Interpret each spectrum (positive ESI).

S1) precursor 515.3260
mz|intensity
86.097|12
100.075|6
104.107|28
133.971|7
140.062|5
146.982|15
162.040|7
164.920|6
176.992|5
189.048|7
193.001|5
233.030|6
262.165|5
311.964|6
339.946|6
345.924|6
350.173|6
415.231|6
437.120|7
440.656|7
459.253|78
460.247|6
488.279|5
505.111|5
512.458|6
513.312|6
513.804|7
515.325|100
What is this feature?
Low-mass fragments fit 104.107 C5H14NO+, 86.097 C5H12N+. Commonly read as 104.107 (choline), 86.097 (leucine or isoleucine immonium), though other structures fit. No formula scored well. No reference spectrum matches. Observed at 369 s.

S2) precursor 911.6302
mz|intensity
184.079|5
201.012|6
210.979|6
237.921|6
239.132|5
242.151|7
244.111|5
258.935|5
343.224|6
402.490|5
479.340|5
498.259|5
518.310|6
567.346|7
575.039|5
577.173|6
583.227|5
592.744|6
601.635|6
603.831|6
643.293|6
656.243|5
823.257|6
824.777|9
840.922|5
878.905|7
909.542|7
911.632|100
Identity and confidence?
The ion is C45H92NaO16+. This ion alone may not settle the call. Observed at 369 s.

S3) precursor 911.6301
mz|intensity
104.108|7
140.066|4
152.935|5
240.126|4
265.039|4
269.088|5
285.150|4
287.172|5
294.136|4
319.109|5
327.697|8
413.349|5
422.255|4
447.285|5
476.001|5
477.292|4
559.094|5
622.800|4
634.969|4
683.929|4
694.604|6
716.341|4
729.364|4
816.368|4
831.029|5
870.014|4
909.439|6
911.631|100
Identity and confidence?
The ion is C45H92NaO16+. This ion alone may not settle the call. Observed at 371 s.

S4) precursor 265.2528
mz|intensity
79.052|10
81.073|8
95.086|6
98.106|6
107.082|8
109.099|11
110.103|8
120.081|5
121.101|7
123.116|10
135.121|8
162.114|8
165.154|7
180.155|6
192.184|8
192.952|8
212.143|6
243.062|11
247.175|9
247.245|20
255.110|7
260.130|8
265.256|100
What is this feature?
Low-mass fragments fit 121.101 C9H13+, 95.086 C7H11+. No formula scored well. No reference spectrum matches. Observed at 378 s.

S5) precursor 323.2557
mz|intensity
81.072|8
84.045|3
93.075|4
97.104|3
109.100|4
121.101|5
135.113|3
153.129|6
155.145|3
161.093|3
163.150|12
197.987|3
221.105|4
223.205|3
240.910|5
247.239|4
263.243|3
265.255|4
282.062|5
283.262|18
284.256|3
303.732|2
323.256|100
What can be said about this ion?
The ion is C20H35O3+. This scan alone may not settle the call. Observed at 380 s.

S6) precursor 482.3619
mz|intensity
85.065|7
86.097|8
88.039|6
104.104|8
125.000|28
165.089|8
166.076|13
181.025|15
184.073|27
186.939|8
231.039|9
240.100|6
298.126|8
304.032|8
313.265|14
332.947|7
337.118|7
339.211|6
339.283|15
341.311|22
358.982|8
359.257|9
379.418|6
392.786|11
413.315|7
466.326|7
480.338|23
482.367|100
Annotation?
Low-mass fragments fit 88.039 C3H6NO2+, 86.097 C5H12N+. No formula scored well. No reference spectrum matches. Observed at 385 s.

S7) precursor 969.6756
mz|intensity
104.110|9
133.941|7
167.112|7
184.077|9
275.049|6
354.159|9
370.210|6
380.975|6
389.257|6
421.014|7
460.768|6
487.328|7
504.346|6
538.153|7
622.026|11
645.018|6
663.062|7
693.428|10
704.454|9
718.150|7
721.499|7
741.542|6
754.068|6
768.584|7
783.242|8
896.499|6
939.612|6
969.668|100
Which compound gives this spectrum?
The ion is C48H98NaO17+. This ion alone may not settle the call. Observed at 385 s.

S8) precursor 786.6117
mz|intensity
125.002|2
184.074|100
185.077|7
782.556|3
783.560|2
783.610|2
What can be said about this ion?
Tentatively the lipid SM 38:4;O3 (C43H81N2O7P, [M+NH4]+). This scan alone may not settle the call. Estimated probability 0.65. Observed at 385 s.
Peak formulas, by exact mass: m/z 184.074 C5H15NO4P+

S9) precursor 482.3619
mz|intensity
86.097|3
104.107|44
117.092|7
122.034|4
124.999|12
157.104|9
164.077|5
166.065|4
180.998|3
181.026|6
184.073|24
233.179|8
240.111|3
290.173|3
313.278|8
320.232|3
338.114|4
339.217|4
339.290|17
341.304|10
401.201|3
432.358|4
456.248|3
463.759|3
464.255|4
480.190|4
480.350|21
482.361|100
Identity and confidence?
Likely the lipid LPC O-16:0 (C24H52NO6P, [M+H]+). This scan alone may not settle the call. Estimated probability 0.75. Observed at 386 s.
Peak formulas, by exact mass: m/z 482.361 C24H53NO6P+ (precursor) | m/z 341.304 C21H41O3+ | m/z 339.290 C21H39O3+ | m/z 184.073 C5H15NO4P+ | m/z 181.026 C5H10O5P+ | m/z 124.999 C2H6O4P+ | m/z 117.092 C6H13O2+ | m/z 104.107 C5H14NO+ | m/z 86.097 C5H12N+

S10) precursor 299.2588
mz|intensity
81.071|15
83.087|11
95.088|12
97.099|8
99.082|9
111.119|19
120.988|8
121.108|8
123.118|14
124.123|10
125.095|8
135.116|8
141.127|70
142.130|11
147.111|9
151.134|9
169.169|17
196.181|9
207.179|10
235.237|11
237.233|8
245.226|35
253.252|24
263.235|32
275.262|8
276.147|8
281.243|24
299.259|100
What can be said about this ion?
The ion is C18H35O3+. Observed at 388 s.

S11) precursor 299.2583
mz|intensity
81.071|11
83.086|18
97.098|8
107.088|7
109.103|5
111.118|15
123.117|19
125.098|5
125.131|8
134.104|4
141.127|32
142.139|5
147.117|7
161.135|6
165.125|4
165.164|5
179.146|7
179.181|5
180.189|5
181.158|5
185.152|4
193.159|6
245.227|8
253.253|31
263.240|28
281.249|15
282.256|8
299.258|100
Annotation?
C18H35O3+; most likely C18H34O3 as [M+H]+. No structure assigned. Estimated probability 0.85. Observed at 390 s.
Possible structures for C18H34O3 [M+H]+ (probability): 10-Oxooctadecanoic acid, CCCCCCCCC(=O)CCCCCCCCC(=O)O, p=26% | FA 18:1+1O, CCCCCCCCC1OC1CCCCCCCC(=O)O, p=5% | something else, p=69%
Peak formulas, by exact mass: m/z 299.258 C18H35O3+ (precursor) | m/z 281.249 C18H33O2+ (loss of H2O) | m/z 253.253 C17H33O+ (loss of CH2O2) | m/z 245.227 C18H29+ (loss of 3 H2O) | m/z 185.152 C11H21O2+ | m/z 181.158 C12H21O+ | m/z 179.181 C13H23+ | m/z 165.164 C12H21+ | m/z 147.117 C11H15+ | m/z 141.127 C9H17O+ | m/z 123.117 C9H15+ | m/z 111.118 C8H15+ | m/z 83.086 C6H11+ | m/z 81.071 C6H9+

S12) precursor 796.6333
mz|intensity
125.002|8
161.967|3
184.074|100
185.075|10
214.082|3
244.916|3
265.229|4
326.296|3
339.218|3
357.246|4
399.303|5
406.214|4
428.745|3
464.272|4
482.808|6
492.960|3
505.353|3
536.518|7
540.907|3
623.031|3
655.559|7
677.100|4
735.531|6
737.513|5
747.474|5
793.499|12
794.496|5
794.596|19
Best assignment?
Tentatively the lipid SM 40:5;O2 (C45H83N2O6P, [M+NH4]+). Estimated probability 0.56. Observed at 391 s.
Peak formulas, by exact mass: m/z 184.074 C5H15NO4P+

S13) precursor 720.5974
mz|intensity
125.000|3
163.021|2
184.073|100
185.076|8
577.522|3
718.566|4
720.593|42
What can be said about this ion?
Likely the lipid PC O-32:0 (C40H82NO7P, [M+H]+). Estimated probability 0.88. Observed at 393 s.
Peak formulas, by exact mass: m/z 720.593 C40H83NO7P+ (precursor) | m/z 184.073 C5H15NO4P+

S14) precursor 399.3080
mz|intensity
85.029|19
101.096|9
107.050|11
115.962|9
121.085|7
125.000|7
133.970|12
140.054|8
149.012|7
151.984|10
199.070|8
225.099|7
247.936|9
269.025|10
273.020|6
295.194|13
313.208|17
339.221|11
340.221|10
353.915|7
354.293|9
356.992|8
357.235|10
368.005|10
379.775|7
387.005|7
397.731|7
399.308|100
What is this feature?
Best ion formula, uncertain: C21H44NaO5+. This ion alone may not settle the call. Observed at 393 s.

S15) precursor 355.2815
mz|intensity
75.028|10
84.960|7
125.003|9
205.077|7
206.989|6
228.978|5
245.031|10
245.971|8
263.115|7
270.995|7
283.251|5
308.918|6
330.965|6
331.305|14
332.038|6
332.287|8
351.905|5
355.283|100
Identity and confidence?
Best ion formula, uncertain: C21H39O4+. This scan alone may not settle the call. Observed at 394 s.

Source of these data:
Source: Homo sapiens
Acquired on: impact
This injection: extract: ethanol-water (9:1); method: C18 reverse phase, ESI positive, Maxis Impact HD; time: day 18; material: feces; clinical group: healthy
Study: Malawi Legume Study
Accession: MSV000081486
